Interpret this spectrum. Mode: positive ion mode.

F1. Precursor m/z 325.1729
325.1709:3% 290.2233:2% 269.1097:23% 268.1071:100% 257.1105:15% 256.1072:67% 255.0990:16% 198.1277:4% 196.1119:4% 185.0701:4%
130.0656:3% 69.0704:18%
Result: Tentatively neoechinulin A, C=CC(C)(C)c1[nH]c2ccccc2c1C=C1NC(=O)C(C)NC1=O (C19H21N3O2, [M+H]+). The selected precursor is its M+1 isotope peak. Retention time: 562 s.

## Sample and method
Listed for the study as a whole: Bacteria, Fungi
MS platform: Q Exactive Plus
Study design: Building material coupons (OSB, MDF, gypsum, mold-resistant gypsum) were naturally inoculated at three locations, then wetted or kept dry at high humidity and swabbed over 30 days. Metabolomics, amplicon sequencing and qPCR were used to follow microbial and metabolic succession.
Material: building material coupon swab
Setting: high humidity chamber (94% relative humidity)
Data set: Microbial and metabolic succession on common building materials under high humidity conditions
Tags: metabolomics, built environment
